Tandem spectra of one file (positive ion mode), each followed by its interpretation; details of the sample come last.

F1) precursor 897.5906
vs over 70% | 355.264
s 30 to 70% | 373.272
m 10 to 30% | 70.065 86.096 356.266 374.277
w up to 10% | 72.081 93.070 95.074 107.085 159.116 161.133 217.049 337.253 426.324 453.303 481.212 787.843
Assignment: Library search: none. Formula: undetermined. Fragments with one fitting formula: 161.133 C12H17+, 159.116 C12H15+, 107.085 C8H11+, 86.096 C5H12N+, 72.081 C4H10N+, 70.065 C4H8N+. Commonly read as 86.096 (leucine or isoleucine immonium), 70.065 (proline immonium), though other structures fit. RT = 4.1 min

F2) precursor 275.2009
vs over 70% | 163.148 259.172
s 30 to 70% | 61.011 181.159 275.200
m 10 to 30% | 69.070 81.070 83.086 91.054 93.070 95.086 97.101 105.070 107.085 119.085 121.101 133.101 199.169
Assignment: Composition C18H27O2+; not identified further. RT = 4.1 min.
Peak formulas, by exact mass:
69.070 = C5H9+
81.070 = C6H9+
83.086 = C6H11+
91.054 = C7H7+
93.070 = C7H9+
95.086 = C7H11+
97.101 = C7H13+
105.070 = C8H9+
107.085 = C8H11+
119.085 = C9H11+
133.101 = C10H13+
163.148 = C12H19+
181.159 = C12H21O+ loss of C6H6O
199.169 = C12H23O2+ loss of C6H4
275.200 = C18H27O2+ precursor

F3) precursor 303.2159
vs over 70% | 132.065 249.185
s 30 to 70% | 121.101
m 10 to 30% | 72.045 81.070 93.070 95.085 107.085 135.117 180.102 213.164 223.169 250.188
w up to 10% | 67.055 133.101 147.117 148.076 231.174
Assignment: Likely formula C16H30O5 ([M+H]+, ion C16H31O5+). This scan alone may not settle the call. RT = 3.8 min.
Peak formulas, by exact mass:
67.055 = C5H7+
81.070 = C6H9+
93.070 = C7H9+
95.085 = C7H11+
107.085 = C8H11+
133.101 = C10H13+
135.117 = C10H15+
147.117 = C11H15+
213.164 = C16H21+ loss of H10O5
223.169 = C14H23O2+ loss of C2H8O3
231.174 = C16H23O+ loss of H8O4
249.185 = C16H25O2+ loss of 3 H2O

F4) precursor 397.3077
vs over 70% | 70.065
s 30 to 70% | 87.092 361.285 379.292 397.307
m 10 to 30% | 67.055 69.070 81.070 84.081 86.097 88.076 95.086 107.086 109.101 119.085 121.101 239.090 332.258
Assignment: Tentative composition C22H41N2O4+. RT = 4.0 min.
Peak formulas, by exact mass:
67.055 = C5H7+
69.070 = C5H9+
70.065 = C4H8N+
81.070 = C6H9+
84.081 = C5H10N+
86.097 = C5H12N+
87.092 = C4H11N2+
88.076 = C4H10NO+
95.086 = C7H11+
107.086 = C8H11+
109.101 = C8H13+
119.085 = C9H11+
332.258 = C21H34NO2+ loss of CH7NO2
361.285 = C22H37N2O2+ loss of 2 H2O
397.307 = C22H41N2O4+ precursor

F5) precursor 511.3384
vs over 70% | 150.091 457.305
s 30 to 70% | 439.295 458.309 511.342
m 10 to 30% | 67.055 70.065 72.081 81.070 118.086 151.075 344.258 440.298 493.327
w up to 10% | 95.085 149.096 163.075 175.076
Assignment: Likely formula C27H46N2O7 ([M+H]+, ion C27H47N2O7+). This scan alone may not settle the call. RT = 3.8 min.
Peak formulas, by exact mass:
67.055 = C5H7+
70.065 = C4H8N+
72.081 = C4H10N+
81.070 = C6H9+
95.085 = C7H11+
118.086 = C5H12NO2+
149.096 = C10H13O+
150.091 = C9H12NO+
151.075 = C9H11O2+
163.075 = C10H11O2+
175.076 = C11H11O2+
344.258 = C22H34NO2+
439.295 = C27H39N2O3+ loss of H8O4
457.305 = C27H41N2O4+ loss of 3 H2O
493.327 = C27H45N2O6+ loss of H2O
511.342 = C27H47N2O7+ precursor

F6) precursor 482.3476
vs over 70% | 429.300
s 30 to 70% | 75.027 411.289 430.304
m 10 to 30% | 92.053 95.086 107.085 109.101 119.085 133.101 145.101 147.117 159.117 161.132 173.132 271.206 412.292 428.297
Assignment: Likely formula C27H44O6 ([M+NH4]+, ion C27H48NO6+). This scan alone may not settle the call. RT = 4.1 min.
Peak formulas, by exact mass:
95.086 = C7H11+
107.085 = C8H11+
109.101 = C8H13+
119.085 = C9H11+
133.101 = C10H13+
145.101 = C11H13+
147.117 = C11H15+
159.117 = C12H15+
161.132 = C12H17+
173.132 = C13H17+
411.289 = C27H39O3+ loss of H9NO3
429.300 = C27H41O4+ loss of 2 H2O + NH3

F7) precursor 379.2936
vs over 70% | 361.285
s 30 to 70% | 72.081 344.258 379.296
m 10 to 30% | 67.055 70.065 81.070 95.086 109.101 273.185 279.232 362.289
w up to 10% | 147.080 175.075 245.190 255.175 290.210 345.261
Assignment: Likely formula C22H38N2O3 ([M+H]+, ion C22H39N2O3+). RT = 4.0 min.
Peak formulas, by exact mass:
67.055 = C5H7+
70.065 = C4H8N+
72.081 = C4H10N+
81.070 = C6H9+
95.086 = C7H11+
109.101 = C8H13+
147.080 = C10H11O+
175.075 = C11H11O2+
245.190 = C17H25O+
279.232 = C18H31O2+
290.210 = C18H28NO2+ loss of C4H11NO
344.258 = C22H34NO2+ loss of H2O + NH3
361.285 = C22H37N2O2+ loss of H2O
379.296 = C22H39N2O3+ precursor

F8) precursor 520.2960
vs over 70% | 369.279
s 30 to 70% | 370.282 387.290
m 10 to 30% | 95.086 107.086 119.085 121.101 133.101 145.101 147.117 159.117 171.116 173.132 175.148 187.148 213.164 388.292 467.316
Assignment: Likely formula C25H42O8S ([M+NH4]+, ion C25H46NO8S+). This scan alone may not settle the call. RT = 4.0 min.
Peak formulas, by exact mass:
95.086 = C7H11+
107.086 = C8H11+
119.085 = C9H11+
133.101 = C10H13+
145.101 = C11H13+
147.117 = C11H15+
159.117 = C12H15+
171.116 = C13H15+
173.132 = C13H17+
175.148 = C13H19+
187.148 = C14H19+
213.164 = C16H21+

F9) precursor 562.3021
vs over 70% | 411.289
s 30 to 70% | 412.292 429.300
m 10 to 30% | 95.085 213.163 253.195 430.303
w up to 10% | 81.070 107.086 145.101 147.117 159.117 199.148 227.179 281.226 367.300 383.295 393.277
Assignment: Likely formula C27H44O9S ([M+NH4]+, ion C27H48NO9S+). RT = 4.1 min

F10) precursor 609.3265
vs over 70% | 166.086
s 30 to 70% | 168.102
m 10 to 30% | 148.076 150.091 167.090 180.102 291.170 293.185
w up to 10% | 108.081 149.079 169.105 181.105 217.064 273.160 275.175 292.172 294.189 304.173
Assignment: Likely formula C33H44N4O7 ([M+H]+, ion C33H45N4O7+). RT = 3.9 min.
Ranked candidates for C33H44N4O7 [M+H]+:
CCC1=C(C)C(Cc2[nH]c(Cc3[nH]c(CC4NC(=O)C(C)=C4CCO)c(C)c3CCC(=O)O)c(CCC(=O)O)c2C)NC1=O (0.10)
other (0.90)
Peak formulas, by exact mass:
108.081 = C7H10N+
148.076 = C9H10NO+
150.091 = C9H12NO+
166.086 = C9H12NO2+
168.102 = C9H14NO2+
180.102 = C10H14NO2+
217.064 = C16H9O+
273.160 = C16H21N2O2+
275.175 = C16H23N2O2+
291.170 = C16H23N2O3+
293.185 = C16H25N2O3+

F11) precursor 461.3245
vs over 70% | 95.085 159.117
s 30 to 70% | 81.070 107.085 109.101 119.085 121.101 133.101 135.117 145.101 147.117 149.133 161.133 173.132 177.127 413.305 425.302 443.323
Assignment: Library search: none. Formula: undetermined. Mass differences fit 2 H2O to 425.302. Fragments with one fitting formula: 173.132 C13H17+, 161.133 C12H17+, 159.117 C12H15+, 149.133 C11H17+, 147.117 C11H15+, 145.101 C11H13+, 135.117 C10H15+, 133.101 C10H13+, 119.085 C9H11+, 109.101 C8H13+, 107.085 C8H11+, 95.085 C7H11+, 81.070 C6H9+. RT = 3.9 min

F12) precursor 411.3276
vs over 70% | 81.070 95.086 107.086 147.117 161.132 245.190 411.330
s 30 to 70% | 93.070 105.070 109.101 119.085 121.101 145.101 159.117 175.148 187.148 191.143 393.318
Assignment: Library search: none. Formula: undetermined. Mass differences fit H2O to 393.318. Fragments with one fitting formula: 161.132 C12H17+, 159.117 C12H15+, 147.117 C11H15+, 145.101 C11H13+, 119.085 C9H11+, 109.101 C8H13+, 107.086 C8H11+, 105.070 C8H9+, 95.086 C7H11+, 93.070 C7H9+, 81.070 C6H9+. RT = 4.0 min

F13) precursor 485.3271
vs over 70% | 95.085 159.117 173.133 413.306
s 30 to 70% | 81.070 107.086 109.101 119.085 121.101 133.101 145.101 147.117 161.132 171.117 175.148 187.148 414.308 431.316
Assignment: Likely formula C30H44O5 ([M+H]+, ion C30H45O5+). RT = 4.0 min.
Peak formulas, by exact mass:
81.070 = C6H9+
95.085 = C7H11+
107.086 = C8H11+
109.101 = C8H13+
119.085 = C9H11+
133.101 = C10H13+
145.101 = C11H13+
147.117 = C11H15+
159.117 = C12H15+
161.132 = C12H17+
171.117 = C13H15+
173.133 = C13H17+
175.148 = C13H19+
187.148 = C14H19+
413.306 = C27H41O3+ loss of C3H4O2
431.316 = C27H43O4+ loss of C3H2O

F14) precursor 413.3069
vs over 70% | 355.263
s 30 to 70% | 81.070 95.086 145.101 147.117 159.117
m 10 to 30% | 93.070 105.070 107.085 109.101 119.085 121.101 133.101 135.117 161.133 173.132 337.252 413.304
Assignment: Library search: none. Formula: undetermined. Fragments with one fitting formula: 173.132 C13H17+, 161.133 C12H17+, 159.117 C12H15+, 147.117 C11H15+, 145.101 C11H13+, 135.117 C10H15+, 133.101 C10H13+, 119.085 C9H11+, 109.101 C8H13+, 107.085 C8H11+, 105.070 C8H9+, 95.086 C7H11+, 93.070 C7H9+, 81.070 C6H9+. RT = 3.9 min

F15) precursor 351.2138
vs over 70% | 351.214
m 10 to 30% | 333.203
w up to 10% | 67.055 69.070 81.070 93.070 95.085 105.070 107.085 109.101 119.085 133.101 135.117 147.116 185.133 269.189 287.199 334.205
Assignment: Tentative composition C18H32NaO5+. RT = 4.1 min.
Peak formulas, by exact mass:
67.055 = C5H7+
69.070 = C5H9+
81.070 = C6H9+
93.070 = C7H9+
95.085 = C7H11+
105.070 = C8H9+
107.085 = C8H11+
109.101 = C8H13+
119.085 = C9H11+
133.101 = C10H13+
135.117 = C10H15+
147.116 = C11H15+
185.133 = C14H17+
287.199 = C17H28NaO2+ loss of CH2O2 + H2O
333.203 = C18H30NaO4+ loss of H2O
351.214 = C18H32NaO5+ precursor

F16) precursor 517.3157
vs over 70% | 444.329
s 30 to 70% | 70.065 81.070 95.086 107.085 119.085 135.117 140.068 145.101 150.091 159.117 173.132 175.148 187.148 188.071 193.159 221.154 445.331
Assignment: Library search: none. Formula: undetermined. Fragments with one fitting formula: 173.132 C13H17+, 159.117 C12H15+, 145.101 C11H13+, 135.117 C10H15+, 119.085 C9H11+, 107.085 C8H11+, 95.086 C7H11+, 81.070 C6H9+, 70.065 C4H8N+. Commonly read as 70.065 (proline immonium), though other structures fit. RT = 3.9 min

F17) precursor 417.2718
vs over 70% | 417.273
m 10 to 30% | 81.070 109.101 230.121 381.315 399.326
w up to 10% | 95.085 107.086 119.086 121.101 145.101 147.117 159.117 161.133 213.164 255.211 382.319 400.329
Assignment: Likely formula C22H38N2O4 ([M+Na]+, ion C22H38N2NaO4+). This ion alone may not settle the call. RT = 3.9 min.
Peak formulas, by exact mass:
81.070 = C6H9+
95.085 = C7H11+
107.086 = C8H11+
109.101 = C8H13+
119.086 = C9H11+
145.101 = C11H13+
147.117 = C11H15+
159.117 = C12H15+
161.133 = C12H17+
213.164 = C16H21+
255.211 = C19H27+
417.273 = C22H38N2NaO4+ precursor

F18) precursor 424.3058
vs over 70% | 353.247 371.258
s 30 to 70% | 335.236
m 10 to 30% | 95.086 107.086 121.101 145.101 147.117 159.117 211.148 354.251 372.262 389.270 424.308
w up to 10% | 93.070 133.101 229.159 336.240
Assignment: Likely 3-Dehydrocholic acid, CC(CCC(=O)O)C1CCC2C3C(O)CC4CC(=O)CCC4(C)C3CC(O)C12C or a close isomer (C24H38O5, [M+NH4]+). Likely class: Steroids and steroid derivatives. RT = 4.0 min.
Ranked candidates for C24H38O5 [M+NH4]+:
3-Dehydrocholic acid, CC(CCC(=O)O)C1CCC2C3C(O)CC4CC(=O)CCC4(C)C3CC(O)C12C (0.38)
other (0.62)
Peak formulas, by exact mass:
93.070 = C7H9+
95.086 = C7H11+
107.086 = C8H11+
133.101 = C10H13+
145.101 = C11H13+
147.117 = C11H15+
159.117 = C12H15+
211.148 = C16H19+
229.159 = C16H21O+
335.236 = C24H31O+ loss of H11NO4
353.247 = C24H33O2+ loss of H9NO3
371.258 = C24H35O3+ loss of 2 H2O + NH3
389.270 = C24H37O4+ loss of H2O + NH3
424.308 = C24H42NO5+ precursor

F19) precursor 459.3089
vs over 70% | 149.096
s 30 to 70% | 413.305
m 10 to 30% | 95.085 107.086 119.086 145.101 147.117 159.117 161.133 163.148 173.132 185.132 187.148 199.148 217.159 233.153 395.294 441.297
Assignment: Composition C28H43O5+; not identified further. This scan alone may not settle the call. RT = 4.0 min.
Peak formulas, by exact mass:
95.085 = C7H11+
107.086 = C8H11+
119.086 = C9H11+
145.101 = C11H13+
147.117 = C11H15+
149.096 = C10H13O+
159.117 = C12H15+
161.133 = C12H17+
163.148 = C12H19+
173.132 = C13H17+
185.132 = C14H17+
187.148 = C14H19+
199.148 = C15H19+
217.159 = C15H21O+
233.153 = C15H21O2+
395.294 = C27H39O2+ loss of CH2O2 + H2O
413.305 = C27H41O3+ loss of CH2O2
441.297 = C28H41O4+ loss of H2O

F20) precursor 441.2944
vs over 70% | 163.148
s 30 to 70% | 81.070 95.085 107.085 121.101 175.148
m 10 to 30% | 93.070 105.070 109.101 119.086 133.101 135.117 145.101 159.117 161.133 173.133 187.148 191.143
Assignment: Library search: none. Candidate ion formulas, none certain: C23H41N2O6+ (score 0.24, explains 96%). Fragments with one fitting formula: 173.133 C13H17+, 163.148 C12H19+, 161.133 C12H17+, 159.117 C12H15+, 145.101 C11H13+, 135.117 C10H15+, 133.101 C10H13+, 119.086 C9H11+, 109.101 C8H13+, 107.085 C8H11+, 105.070 C8H9+, 95.085 C7H11+, 93.070 C7H9+, 81.070 C6H9+. RT = 4.0 min

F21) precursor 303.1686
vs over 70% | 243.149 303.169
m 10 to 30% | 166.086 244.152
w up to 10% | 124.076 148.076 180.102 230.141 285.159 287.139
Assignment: Tentatively CCC1=C(C)C(=O)NC1=Cc1[nH]c(C)c(CCC(=O)O)c1C or a related isomer (C17H22N2O3, [M+H]+). Likely class: Tetrapyrroles and derivatives. RT = 3.9 min.
Ranked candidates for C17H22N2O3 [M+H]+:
CCC1=C(C)C(=O)NC1=Cc1[nH]c(C)c(CCC(=O)O)c1C (0.29)
CCC1=C(CC)C(=Cc2[nH]cc(CCC(=O)O)c2C)NC1=O (0.05)
CCC1=C(C)C(=O)NC1=Cc1cc(C)c(CCCC(=O)O)[nH]1 (0.04)
other (0.62)
Peak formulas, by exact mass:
124.076 = C7H10NO+
148.076 = C9H10NO+
166.086 = C9H12NO2+
180.102 = C10H14NO2+
243.149 = C15H19N2O+ loss of C2H4O2
285.159 = C17H21N2O2+ loss of H2O
287.139 = C16H19N2O3+ loss of CH4
303.169 = C17H23N2O3+ precursor

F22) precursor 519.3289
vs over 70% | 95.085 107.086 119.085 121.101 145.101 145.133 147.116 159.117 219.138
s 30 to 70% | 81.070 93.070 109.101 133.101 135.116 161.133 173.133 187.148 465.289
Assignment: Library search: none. Formula: undetermined. Fragments with one fitting formula: 173.133 C13H17+, 161.133 C12H17+, 159.117 C12H15+, 147.116 C11H15+, 145.101 C11H13+, 135.116 C10H15+, 133.101 C10H13+, 119.085 C9H11+, 109.101 C8H13+, 107.086 C8H11+, 95.085 C7H11+, 93.070 C7H9+, 81.070 C6H9+. RT = 4.1 min

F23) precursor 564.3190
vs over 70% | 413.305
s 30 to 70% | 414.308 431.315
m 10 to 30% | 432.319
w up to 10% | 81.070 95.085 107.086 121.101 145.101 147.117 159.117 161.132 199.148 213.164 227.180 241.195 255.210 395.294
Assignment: Likely formula C27H46O9S ([M+NH4]+, ion C27H50NO9S+). RT = 3.8 min

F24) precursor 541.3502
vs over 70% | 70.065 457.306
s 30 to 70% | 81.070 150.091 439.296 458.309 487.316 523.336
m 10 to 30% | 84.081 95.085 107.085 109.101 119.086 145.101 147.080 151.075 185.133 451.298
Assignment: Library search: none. Candidate ion formulas, none certain: C28H49N2O8+ (score 0.25, explains 100%). Fragments with one fitting formula: 145.101 C11H13+, 119.086 C9H11+, 109.101 C8H13+, 107.085 C8H11+, 95.085 C7H11+, 84.081 C5H10N+, 81.070 C6H9+, 70.065 C4H8N+. Commonly read as 84.081 (lysine or pipecolate immonium), 70.065 (proline immonium), though other structures fit. RT = 3.8 min

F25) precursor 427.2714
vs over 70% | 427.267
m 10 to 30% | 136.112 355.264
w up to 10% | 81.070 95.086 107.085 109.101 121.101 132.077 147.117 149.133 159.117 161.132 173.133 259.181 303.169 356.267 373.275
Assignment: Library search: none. Candidate ion formulas, none certain: C24H35N4O3+ (score 0.24, explains 90%). Fragments with one fitting formula: 173.133 C13H17+, 161.132 C12H17+, 159.117 C12H15+, 149.133 C11H17+, 147.117 C11H15+, 136.112 C9H14N+, 109.101 C8H13+, 107.085 C8H11+, 95.086 C7H11+, 81.070 C6H9+. RT = 4.0 min

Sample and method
Organism: Mus musculus
MS platform: Q Exactive
Preparation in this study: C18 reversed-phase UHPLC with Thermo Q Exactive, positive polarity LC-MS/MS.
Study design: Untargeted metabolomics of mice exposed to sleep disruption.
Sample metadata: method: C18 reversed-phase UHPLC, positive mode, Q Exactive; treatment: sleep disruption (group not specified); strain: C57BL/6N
Study: ONR MouseStudy
